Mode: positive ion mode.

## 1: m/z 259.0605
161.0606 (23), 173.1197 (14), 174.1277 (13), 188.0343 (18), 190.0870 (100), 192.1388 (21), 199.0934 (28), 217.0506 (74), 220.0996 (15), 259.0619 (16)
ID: Ion formula C14H11O5+; adduct and structure open. This scan alone may not settle the call. Some main peaks are unassigned, so the spectrum may be mixed. Eluted at 205 s.

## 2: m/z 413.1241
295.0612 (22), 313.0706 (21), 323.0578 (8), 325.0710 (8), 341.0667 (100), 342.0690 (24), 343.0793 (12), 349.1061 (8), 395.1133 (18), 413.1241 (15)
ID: C22H21O8+; most likely C22H20O8 as [M+H]+. No structure assigned. Confidence 0.78. Eluted at 209 s.
Annotated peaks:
- 413.1241 precursor
- 395.1133 C22H19O7+ loss of H2O
- 349.1061 C21H17O5+ loss of CH2O2 + H2O
- 341.0667 C18H13O7+ loss of C4H8O
- 325.0710 C18H13O6+ loss of C4H8O2
- 323.0578 C18H11O6+ loss of C4H10O2
- 313.0706 C17H13O6+
- 295.0612 C17H11O5+

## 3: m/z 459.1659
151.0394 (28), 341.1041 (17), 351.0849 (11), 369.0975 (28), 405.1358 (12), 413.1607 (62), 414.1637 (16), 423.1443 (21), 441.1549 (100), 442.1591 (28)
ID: C24H27O9+; most likely C24H26O9 as [M+H]+. No structure assigned. Confidence 0.73. Eluted at 211 s.
Annotated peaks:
- 441.1549 C24H25O8+ loss of H2O
- 423.1443 C24H23O7+ loss of 2 H2O
- 413.1607 C23H25O7+ loss of CH2O2
- 405.1358 C24H21O6+ loss of 3 H2O
- 369.0975 C20H17O7+ loss of C4H10O2
- 341.1041 C19H17O6+
- 151.0394 C8H7O3+

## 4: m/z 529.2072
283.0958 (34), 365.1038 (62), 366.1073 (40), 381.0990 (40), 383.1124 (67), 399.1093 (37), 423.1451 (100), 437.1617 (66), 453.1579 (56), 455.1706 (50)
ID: Tentative composition C28H33O10+. Confidence 0.78. Eluted at 213 s.
Annotated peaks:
- 455.1706 C25H27O8+ loss of C3H6O2
- 453.1579 C25H25O8+ loss of C3H8O2
- 437.1617 C25H25O7+ loss of C3H8O3
- 423.1451 C24H23O7+
- 399.1093 C21H19O8+
- 383.1124 C21H19O7+
- 381.0990 C21H17O7+
- 365.1038 C21H17O6+
- 283.0958 C17H15O4+

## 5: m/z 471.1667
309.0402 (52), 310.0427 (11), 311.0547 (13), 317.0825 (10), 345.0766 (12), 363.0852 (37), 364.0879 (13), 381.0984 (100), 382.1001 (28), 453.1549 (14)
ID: Tentative composition C25H27O9+. Confidence 0.55. Eluted at 216 s.
Annotated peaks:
- 453.1549 C25H25O8+ loss of H2O
- 381.0984 C21H17O7+ loss of C4H10O2
- 311.0547 C17H11O6+
- 309.0402 C17H9O6+

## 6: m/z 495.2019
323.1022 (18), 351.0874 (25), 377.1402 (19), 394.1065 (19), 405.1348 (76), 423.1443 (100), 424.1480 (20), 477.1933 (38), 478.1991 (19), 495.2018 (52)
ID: Tentative composition C29H27N4O4+. This scan alone may not settle the call. Confidence 0.54. Eluted at 220 s.
Annotated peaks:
- 495.2018 precursor
- 478.1991 C29H26N4O3+•
- 477.1933 C29H25N4O3+ loss of H2O
- 423.1443 C25H19N4O3+ loss of C4H8O
- 405.1348 C25H17N4O2+ loss of C4H10O2
- 394.1065 C25H16NO4+
- 377.1402 C24H17N4O+
- 351.0874 C21H11N4O2+
- 323.1022 C18H15N2O4+

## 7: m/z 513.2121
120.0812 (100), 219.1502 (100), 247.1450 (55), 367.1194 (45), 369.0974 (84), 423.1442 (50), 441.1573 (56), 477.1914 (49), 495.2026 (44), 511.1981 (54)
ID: C29H29N4O5+; most likely C29H28N4O5 as [M+H]+. No structure assigned. Likely class: Carboxylic acids and derivatives. This scan alone may not settle the call. Confidence 0.86. Eluted at 221 s.
Annotated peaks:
- 495.2026 C29H27N4O4+ loss of H2O
- 477.1914 C29H25N4O3+ loss of 2 H2O
- 441.1573 C25H21N4O4+ loss of C4H8O
- 423.1442 C25H19N4O3+ loss of C4H10O2
- 369.0974 C21H13N4O3+
- 367.1194 C22H15N4O2+
- 247.1450 C14H19N2O2+
- 219.1502 C13H19N2O+
- 120.0812 C8H10N+

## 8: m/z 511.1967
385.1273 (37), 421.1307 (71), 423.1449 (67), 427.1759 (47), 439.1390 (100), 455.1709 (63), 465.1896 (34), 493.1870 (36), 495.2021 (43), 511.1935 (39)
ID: Tentative composition C28H31O9+. Confidence 0.59. Eluted at 228 s.
Annotated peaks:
- 493.1870 C28H29O8+ loss of H2O
- 465.1896 C27H29O7+ loss of CH2O2
- 455.1709 C25H27O8+ loss of C3H4O
- 439.1390 C24H23O8+ loss of C4H8O
- 427.1759 C24H27O7+ loss of C4H4O2
- 423.1449 C24H23O7+ loss of C4H8O2
- 421.1307 C24H21O7+ loss of C4H10O2
- 385.1273 C21H21O7+

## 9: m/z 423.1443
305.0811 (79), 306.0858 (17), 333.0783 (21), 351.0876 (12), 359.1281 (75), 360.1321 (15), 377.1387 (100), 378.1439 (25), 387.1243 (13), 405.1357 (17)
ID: C24H23O7+; most likely C24H22O7 as [M+H]+. No structure assigned. Confidence 0.83. Eluted at 229 s.
Annotated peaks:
- 405.1357 C24H21O6+ loss of H2O
- 387.1243 C24H19O5+ loss of 2 H2O
- 377.1387 C23H21O5+ loss of CH2O2
- 359.1281 C23H19O4+ loss of CH2O2 + H2O
- 351.0876 C20H15O6+ loss of C4H8O
- 333.0783 C20H13O5+ loss of C4H10O2
- 305.0811 C19H13O4+

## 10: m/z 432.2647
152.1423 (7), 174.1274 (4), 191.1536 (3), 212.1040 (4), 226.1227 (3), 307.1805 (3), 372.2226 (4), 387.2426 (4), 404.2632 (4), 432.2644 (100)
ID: Neutral losses: CH3NO to 387.2426. Eluted at 231 s.

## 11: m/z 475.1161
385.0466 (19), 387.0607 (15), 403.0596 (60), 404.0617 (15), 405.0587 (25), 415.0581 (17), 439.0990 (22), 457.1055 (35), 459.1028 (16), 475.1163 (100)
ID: Tentative composition C24H24ClO8+. Confidence 0.53. Eluted at 233 s.
Annotated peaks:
- 475.1163 precursor
- 457.1055 C24H22ClO7+ loss of H2O
- 415.0581 C21H16ClO7+ loss of C3H8O
- 403.0596 C20H16ClO7+ loss of C4H8O
- 385.0466 C20H14ClO6+ loss of C4H10O2

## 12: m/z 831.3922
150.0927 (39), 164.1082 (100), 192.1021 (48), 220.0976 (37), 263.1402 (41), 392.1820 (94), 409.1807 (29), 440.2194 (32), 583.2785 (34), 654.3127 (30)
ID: Low-mass fragments fit 164.1082 C10H14NO+, 150.0927 C9H12NO+. Eluted at 233 s.

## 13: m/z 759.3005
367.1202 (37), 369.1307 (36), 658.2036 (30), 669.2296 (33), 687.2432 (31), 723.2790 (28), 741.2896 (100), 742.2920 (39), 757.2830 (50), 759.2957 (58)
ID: Ranked ion formulas (unconfirmed): C37H47N2O15+, score 0.17. Neutral losses: H2O to 741.2896, 2 H2O to 723.2790. Eluted at 237 s.

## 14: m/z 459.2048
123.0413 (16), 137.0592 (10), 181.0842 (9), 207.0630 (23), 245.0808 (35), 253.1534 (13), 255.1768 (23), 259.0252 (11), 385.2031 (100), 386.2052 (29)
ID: Neutral losses: C2H2O3 to 385.2031. Eluted at 237 s.

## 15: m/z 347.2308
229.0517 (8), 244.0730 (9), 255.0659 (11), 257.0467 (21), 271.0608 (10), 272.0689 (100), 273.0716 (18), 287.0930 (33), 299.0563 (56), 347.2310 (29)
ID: Ion formula C18H32N2NaO3+; adduct and structure open. Another ion of the same compound would help confirm this. Some main peaks are unassigned, so the spectrum may be mixed. Eluted at 239 s.

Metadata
Species: ChrysosporiumMerdarium
MS platform: impact HD
Preparation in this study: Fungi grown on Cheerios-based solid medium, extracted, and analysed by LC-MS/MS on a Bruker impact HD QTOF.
This injection: medium: Cheerios-based medium; material: fungal culture extract
Study: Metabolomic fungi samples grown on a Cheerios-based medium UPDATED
